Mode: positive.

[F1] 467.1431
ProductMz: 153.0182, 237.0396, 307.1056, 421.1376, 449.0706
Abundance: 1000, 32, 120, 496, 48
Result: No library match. Ranked ion formulas (unconfirmed): C22H24N2NaO8+ 0.61; C18H28ClN2O10+ 0.14. The first would be C22H24N2O8 as [M+Na]+. Under C22H24N2NaO8+: main product ions: 421.1376 C21H22N2NaO6+, 307.1056 C16H16N2NaO3+, 153.0182 C7H5O4+. Mass differences fit CH2O2 to 421.1376. Elutes at 4.0 min.

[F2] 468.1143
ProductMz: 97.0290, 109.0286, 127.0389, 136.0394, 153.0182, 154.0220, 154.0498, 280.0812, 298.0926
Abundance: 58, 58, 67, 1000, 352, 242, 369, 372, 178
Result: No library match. Ranked ion formulas (unconfirmed): C17H24N3NaO9P+ 0.55. The first would be C17H24N3O9P as [M+Na]+. Under C17H24N3NaO9P+: fragment formulas: 280.0812 C13H14NO6+, 154.0220 C3H5N3NaO3+, 136.0394 C7H6NO2+, 109.0286 C6H5O2+, 97.0290 C5H5O2+. Elutes at 3.7 min.

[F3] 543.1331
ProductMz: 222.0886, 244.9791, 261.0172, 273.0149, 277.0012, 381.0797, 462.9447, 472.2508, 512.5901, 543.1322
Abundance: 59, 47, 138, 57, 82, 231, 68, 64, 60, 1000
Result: Composition C21H28NaO15+; not identified further. This scan alone may not settle the call. Elutes at 1.8 min.

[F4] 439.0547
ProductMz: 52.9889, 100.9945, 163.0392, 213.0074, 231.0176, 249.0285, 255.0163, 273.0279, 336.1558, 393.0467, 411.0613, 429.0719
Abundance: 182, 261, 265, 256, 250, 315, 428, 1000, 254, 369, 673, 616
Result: Reads as metal adduct ion. Confidence 0.85. Elutes at 3.8 min.

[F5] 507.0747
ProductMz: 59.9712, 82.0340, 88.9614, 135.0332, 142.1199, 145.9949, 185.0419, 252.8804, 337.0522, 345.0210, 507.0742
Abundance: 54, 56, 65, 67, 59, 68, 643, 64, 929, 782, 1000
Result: [M+Na]+ of C20H20O14; a weak lead is O=C(Oc1cc(C(=O)OC2OC(CO)C(O)C(O)C2O)cc(O)c1O)c1cc(O)c(O)c(O)c1 or something close to it. Class: Tannins. Confidence 0.51. Elutes at 3.1 min.
Assigned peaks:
  185.0419 = C6H10NaO5+
  337.0522 = C13H14NaO9+ (C7H6O5 lost)
  345.0210 = C14H10NaO9+ (C6H10O5 lost)
  507.0742 = precursor

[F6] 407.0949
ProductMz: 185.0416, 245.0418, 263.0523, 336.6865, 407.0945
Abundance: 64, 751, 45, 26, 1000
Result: [M+Na]+ of C17H20O10; probably Calycanthoside, COc1cc2ccc(=O)oc2c(OC)c1OC1OC(CO)C(O)C(O)C1O or a near isomer. Confidence 0.83. Elutes at 4.0 min.
Candidates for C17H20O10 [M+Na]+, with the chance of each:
  0.17 Calycanthoside, COc1cc2ccc(=O)oc2c(OC)c1OC1OC(CO)C(O)C(O)C1O
  0.04 Tomenin, COc1cc2oc(=O)ccc2c(OC2OC(CO)C(O)C(O)C2O)c1OC
  0.03 COc1cc2ccc(=O)oc2c(OC2OC(CO)C(O)C(O)C2O)c1OC
  0.03 Mandshurin, COc1cc2oc(=O)ccc2c(OC)c1OC1OC(CO)C(O)C(O)C1O
  0.73 something else
Assigned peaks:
  185.0416 = C6H10NaO5+
  245.0418 = C11H10NaO5+ (C6H10O5 lost)
  263.0523 = C11H12NaO6+ (C6H8O4 lost)
  407.0945 = precursor

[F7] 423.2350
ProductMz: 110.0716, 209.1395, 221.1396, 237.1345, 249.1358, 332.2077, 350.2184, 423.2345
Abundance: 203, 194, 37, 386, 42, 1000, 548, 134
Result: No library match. Ranked ion formulas (unconfirmed): C19H31N6O5+ 0.46. Fragments with one fitting formula: 110.0716 C5H8N3+. Elutes at 3.6 min.

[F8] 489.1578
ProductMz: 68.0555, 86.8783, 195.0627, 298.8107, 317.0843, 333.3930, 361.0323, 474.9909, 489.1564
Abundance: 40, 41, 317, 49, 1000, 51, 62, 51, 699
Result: Tentative composition C19H30NaO13+. Confidence 0.84. Elutes at 4.2 min.
Assigned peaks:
  195.0627 = C8H12NaO4+
  317.0843 = C11H18NaO9+ (C8H12O4 lost)
  489.1564 = precursor

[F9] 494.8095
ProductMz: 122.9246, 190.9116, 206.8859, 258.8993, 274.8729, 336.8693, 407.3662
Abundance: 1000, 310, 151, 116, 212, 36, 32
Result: Reads as inorganic or metal-containing ion. Confidence 0.80. Elutes at 1.8 min.

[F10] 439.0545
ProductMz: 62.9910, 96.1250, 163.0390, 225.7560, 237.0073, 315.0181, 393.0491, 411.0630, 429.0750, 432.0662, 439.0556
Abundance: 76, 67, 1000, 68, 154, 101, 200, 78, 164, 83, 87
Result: Likely calcium adduct ion: CaC17H19O11+. Confidence 0.54. Elutes at 3.2 min.

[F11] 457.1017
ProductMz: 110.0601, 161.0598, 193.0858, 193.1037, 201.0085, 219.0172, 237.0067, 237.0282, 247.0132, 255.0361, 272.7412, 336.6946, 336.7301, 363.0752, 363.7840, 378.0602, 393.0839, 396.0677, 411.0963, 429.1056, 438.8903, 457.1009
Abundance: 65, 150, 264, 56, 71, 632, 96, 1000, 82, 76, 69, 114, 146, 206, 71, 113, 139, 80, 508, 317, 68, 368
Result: Reads as metal adduct ion. Confidence 0.77. Elutes at 3.5 min.

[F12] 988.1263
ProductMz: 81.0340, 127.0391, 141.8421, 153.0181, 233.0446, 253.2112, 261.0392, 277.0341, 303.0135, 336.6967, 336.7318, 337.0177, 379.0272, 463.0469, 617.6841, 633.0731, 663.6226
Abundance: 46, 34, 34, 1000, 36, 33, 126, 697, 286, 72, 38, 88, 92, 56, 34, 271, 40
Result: Tentative composition C41H34NO28+. Class: Tannins. Confidence 0.65. Elutes at 3.9 min.
Assigned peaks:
  81.0340 = C5H5O+
  153.0181 = C7H5O4+
  261.0392 = C13H9O6+
  277.0341 = C13H9O7+
  633.0731 = C27H21O18+

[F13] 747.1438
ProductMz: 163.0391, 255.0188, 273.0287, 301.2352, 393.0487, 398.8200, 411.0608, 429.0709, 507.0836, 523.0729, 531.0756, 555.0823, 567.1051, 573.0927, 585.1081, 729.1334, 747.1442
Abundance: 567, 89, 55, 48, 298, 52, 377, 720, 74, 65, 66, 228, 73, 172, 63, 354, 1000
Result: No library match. Ranked ion formulas (unconfirmed): C22H39N2O22S2+ 0.15. Mass differences fit H2O to 729.1334. Elutes at 3.3 min.

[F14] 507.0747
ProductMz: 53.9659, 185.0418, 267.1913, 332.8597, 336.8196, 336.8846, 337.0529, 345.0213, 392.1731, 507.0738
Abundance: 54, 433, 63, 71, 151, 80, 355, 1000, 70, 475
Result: [M+Na]+ of C20H20O14; a weak lead is O=C(Oc1cc(C(=O)OC2OC(CO)C(O)C(O)C2O)cc(O)c1O)c1cc(O)c(O)c(O)c1 or something close to it. Class: Tannins. Confidence 0.51. Elutes at 2.0 min.
Assigned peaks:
  185.0418 = C6H10NaO5+
  337.0529 = C13H14NaO9+ (C7H6O5 lost)
  345.0213 = C14H10NaO9+ (C6H10O5 lost)
  507.0738 = precursor

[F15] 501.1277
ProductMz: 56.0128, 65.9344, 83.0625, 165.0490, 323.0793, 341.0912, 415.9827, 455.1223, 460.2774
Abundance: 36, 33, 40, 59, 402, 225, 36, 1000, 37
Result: Tentative composition C23H24NaO11+. What was isolated is the M+2 isotope of that ion. Elutes at 4.2 min.

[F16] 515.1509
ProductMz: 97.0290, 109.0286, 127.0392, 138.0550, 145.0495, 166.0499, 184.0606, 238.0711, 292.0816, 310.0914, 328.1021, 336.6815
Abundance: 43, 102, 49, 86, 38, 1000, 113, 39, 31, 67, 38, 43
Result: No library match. Ranked ion formulas (unconfirmed): C21H27N2O13+ 0.82. The first would be C21H26N2O13 as [M+H]+. Under C21H27N2O13+: peaks explained: 310.0914 C14H16NO7+, 184.0606 C8H10NO4+, 166.0499 C8H8NO3+, 138.0550 C7H8NO2+, 127.0392 C6H7O3+, 109.0286 C6H5O2+, 97.0290 C5H5O2+. Elutes at 4.1 min.

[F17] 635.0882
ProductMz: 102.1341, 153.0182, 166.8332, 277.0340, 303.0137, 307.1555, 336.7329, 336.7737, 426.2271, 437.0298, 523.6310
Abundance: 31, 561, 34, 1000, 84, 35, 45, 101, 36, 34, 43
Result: C27H23O18+; most likely C27H22O18 as [M+H]+. No structure assigned. Class: Tannins. Confidence 0.97. Elutes at 3.4 min.
Candidates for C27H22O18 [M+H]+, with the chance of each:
  0.30 Corilagin, O=C(OC1OC2COC(=O)c3cc(O)c(O)c(O)c3-c3c(cc(O)c(O)c3O)C(=O)OC(C2O)C1O)c1cc(O)c(O)c(O)c1
  0.09 Strictinin, O=C(OC1OC2COC(=O)c3cc(O)c(O)c(O)c3-c3c(cc(O)c(O)c3O)C(=O)OC2C(O)C1O)c1cc(O)c(O)c(O)c1
  0.03 O=C(OC(C(=O)CO)C1OC(=O)c2cc(O)c(O)c(O)c2-c2c(cc(O)c(O)c2O)C(=O)OCC1O)c1cc(O)c(O)c(O)c1
  0.58 something else
Assigned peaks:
  153.0182 = C7H5O4+
  277.0340 = C13H9O7+

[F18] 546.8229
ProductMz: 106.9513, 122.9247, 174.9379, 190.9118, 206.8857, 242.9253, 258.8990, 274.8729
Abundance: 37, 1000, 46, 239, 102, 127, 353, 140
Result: Reads as inorganic or metal-containing ion. Confidence 0.80. Elutes at 1.8 min.

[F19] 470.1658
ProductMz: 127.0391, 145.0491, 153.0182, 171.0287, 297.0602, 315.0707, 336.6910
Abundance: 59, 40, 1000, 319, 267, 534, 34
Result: [M+NH4]+ of C21H24O11; a weak lead is O=C(OCC1OC(Oc2ccc(CCO)cc2)C(O)C(O)C1O)c1cc(O)c(O)c(O)c1 or something close to it. Confidence 0.52. Elutes at 4.1 min.
Candidates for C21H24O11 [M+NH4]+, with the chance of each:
  0.10 6'-O-Galloylsalidroside, O=C(OCC1OC(OCCc2ccc(O)cc2)C(O)C(O)C1O)c1cc(O)c(O)c(O)c1
  0.10 O=C(OCC1OC(Oc2ccc(CCO)cc2)C(O)C(O)C1O)c1cc(O)c(O)c(O)c1
  0.80 something else
Assigned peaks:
  127.0391 = C6H7O3+
  153.0182 = C7H5O4+
  171.0287 = C7H7O5+
  297.0602 = C13H13O8+ (C8H15NO3 lost)
  315.0707 = C13H15O9+ (C8H13NO2 lost)

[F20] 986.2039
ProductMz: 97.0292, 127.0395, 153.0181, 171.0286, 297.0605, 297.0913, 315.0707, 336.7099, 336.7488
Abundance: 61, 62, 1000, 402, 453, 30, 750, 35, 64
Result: [2M+NH4]+ of C20H20O14; probably O=C(OCC1OC(OC(=O)c2cc(O)c(O)c(O)c2)C(O)C(O)C1O)c1cc(O)c(O)c(O)c1 or a near isomer. This ion alone may not settle the call. Confidence 0.77. Elutes at 3.5 min.
Assigned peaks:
  97.0292 = C5H5O2+
  127.0395 = C6H7O3+
  153.0181 = C7H5O4+
  171.0286 = C7H7O5+
  297.0605 = C13H13O8+
  315.0707 = C13H15O9+

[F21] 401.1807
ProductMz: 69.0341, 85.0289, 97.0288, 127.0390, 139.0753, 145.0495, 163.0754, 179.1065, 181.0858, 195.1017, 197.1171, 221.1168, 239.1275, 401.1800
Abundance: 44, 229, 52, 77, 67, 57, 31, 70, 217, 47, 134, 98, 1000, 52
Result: C19H29O9+; most likely C19H28O9 as [M+H]+. No structure assigned. Confidence 0.87. Elutes at 3.6 min.
Assigned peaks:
  69.0341 = C4H5O+
  85.0289 = C4H5O2+
  97.0288 = C5H5O2+
  127.0390 = C6H7O3+
  139.0753 = C8H11O2+
  145.0495 = C6H9O4+
  179.1065 = C11H15O2+
  181.0858 = C10H13O3+
  195.1017 = C11H15O3+
  197.1171 = C11H17O3+
  221.1168 = C13H17O3+ (C6H12O6 lost)
  239.1275 = C13H19O4+ (C6H10O5 lost)
  401.1800 = precursor

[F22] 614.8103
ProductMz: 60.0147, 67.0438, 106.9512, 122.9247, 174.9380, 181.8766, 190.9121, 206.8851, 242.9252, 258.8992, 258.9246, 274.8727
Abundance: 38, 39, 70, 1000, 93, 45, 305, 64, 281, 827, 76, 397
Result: Reads as inorganic or metal-containing ion. Confidence 0.80. Elutes at 1.8 min.

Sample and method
Sample origin: Euphorbia milii var. splendens
Mass spectrometer: Orbitrap Fusion
Material: leaf
Setting: botanical garden, adult live plants
Data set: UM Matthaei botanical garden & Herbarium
